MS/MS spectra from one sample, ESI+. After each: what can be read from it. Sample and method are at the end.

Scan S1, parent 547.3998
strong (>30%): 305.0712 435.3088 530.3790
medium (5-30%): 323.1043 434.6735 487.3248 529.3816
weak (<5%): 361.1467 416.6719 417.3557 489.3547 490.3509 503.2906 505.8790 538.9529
The ion is C33H55O6+. A better scan would help confirm this. Eluted at 78.8 min.

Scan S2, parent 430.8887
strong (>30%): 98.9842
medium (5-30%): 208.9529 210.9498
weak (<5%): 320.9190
Reads as inorganic or metal-containing ion. (p = 0.80). Eluted at 78.8 min.

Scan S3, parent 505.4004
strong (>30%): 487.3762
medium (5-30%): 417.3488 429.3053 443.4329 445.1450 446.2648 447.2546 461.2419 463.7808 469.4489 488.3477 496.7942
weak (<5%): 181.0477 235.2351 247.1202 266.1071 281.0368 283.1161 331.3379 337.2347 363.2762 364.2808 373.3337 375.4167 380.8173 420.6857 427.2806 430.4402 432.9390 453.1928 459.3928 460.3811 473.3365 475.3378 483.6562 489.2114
Ion formula probably C30H53N2O4+. A better scan would help confirm this. Much of the strong signal is not assigned to this ion. Eluted at 79.0 min.

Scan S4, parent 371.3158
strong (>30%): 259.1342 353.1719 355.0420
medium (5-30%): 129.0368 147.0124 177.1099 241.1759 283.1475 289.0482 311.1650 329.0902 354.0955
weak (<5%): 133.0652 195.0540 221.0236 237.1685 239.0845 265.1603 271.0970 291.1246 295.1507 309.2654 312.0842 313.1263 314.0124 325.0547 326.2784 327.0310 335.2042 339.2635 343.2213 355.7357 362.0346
The ion is C22H43O4+. A better scan would help confirm this. Much of the strong signal is not assigned to this ion. Eluted at 79.1 min.

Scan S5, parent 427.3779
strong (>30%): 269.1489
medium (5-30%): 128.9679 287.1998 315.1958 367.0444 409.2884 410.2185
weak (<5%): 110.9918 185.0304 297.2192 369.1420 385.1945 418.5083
The ion is C26H51O4+. A better scan would help confirm this. Much of the strong signal is not assigned to this ion. Eluted at 79.2 min.

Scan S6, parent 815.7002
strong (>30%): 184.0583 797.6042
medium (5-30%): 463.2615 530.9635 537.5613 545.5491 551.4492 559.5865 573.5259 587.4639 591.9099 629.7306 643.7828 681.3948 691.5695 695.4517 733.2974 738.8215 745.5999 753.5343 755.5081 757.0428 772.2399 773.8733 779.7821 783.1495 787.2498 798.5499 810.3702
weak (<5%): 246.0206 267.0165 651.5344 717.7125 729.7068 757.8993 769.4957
Ion formula probably C47H96N2O6P+. Eluted at 79.2 min.

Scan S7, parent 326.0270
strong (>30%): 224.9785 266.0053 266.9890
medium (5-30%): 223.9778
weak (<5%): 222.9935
Losses from the precursor: C2H4O2 to 266.0053. Formula candidates: C12H12N3O4S2+, score 0.14. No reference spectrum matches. Eluted at 79.2 min.

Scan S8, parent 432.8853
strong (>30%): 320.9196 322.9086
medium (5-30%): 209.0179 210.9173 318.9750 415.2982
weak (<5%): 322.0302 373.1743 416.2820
Reads as inorganic or metal-containing ion. (p = 0.80). Eluted at 79.3 min.

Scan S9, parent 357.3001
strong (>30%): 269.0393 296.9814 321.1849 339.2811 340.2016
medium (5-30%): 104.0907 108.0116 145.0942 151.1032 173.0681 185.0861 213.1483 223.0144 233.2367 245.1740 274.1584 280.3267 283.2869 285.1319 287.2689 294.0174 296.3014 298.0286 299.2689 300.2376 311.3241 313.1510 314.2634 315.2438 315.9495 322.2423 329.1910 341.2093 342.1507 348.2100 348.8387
Ion formula probably C21H41O4+. Much of the strong signal is not assigned to this ion. Eluted at 79.3 min.

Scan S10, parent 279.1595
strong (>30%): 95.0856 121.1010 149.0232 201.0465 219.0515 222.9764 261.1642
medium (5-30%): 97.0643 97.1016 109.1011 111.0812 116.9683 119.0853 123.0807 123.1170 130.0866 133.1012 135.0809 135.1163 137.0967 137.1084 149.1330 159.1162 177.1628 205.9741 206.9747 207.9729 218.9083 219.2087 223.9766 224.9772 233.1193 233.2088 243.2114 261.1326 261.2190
The ion is C16H23O4+. Eluted at 79.4 min.

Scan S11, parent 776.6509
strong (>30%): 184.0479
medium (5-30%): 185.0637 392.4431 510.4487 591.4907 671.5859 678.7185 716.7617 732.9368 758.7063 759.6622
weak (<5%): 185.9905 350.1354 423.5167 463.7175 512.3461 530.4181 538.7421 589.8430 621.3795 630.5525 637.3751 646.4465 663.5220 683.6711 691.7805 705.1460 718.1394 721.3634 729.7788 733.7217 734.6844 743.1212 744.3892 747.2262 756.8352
Ion formula probably C44H91NO7P+. A better scan would help confirm this. Eluted at 79.5 min.

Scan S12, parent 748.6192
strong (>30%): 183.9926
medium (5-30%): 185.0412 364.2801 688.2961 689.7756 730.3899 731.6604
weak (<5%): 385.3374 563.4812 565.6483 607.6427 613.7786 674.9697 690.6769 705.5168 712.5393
Ion formula probably C42H87NO7P+. A better scan would help confirm this. Eluted at 79.6 min.

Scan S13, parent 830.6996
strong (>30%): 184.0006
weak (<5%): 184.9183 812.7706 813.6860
A weak lead: PC O-40:1, C48H96NO7P, [M+H]+. (p = 0.55). Eluted at 79.7 min.
Peak formulas, by exact mass: 184.0006: C3H7NO6P+

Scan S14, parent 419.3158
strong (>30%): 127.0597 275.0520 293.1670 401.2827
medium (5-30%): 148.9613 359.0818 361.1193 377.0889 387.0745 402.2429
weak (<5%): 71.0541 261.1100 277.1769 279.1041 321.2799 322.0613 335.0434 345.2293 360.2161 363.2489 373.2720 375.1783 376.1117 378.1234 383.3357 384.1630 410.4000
Ion formula probably C26H43O4+. A better scan would help confirm this. Much of the strong signal is not assigned to this ion. Eluted at 79.7 min.

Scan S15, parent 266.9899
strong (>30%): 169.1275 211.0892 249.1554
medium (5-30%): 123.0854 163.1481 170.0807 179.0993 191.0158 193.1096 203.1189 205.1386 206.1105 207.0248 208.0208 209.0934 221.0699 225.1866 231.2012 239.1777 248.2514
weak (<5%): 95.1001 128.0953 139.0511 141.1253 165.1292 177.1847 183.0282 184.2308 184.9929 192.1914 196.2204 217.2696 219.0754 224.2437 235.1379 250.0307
Reads as inorganic or metal-containing ion. A better scan would help confirm this. (p = 0.78). Eluted at 79.8 min.

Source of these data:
Sample origin: Homo sapiens
MS platform: LTQ Orbitrap Velos
Run details: material: cultured lung cells, lipid extract; method: lipidomics LC-MS/MS, positive mode, C18 column, LTQ Orbitrap Velos; treatment: mock infection; time: 0 h; strain: Calu-3; extract: MPLEx chloroform/methanol, organic phase (lipids)
Dataset: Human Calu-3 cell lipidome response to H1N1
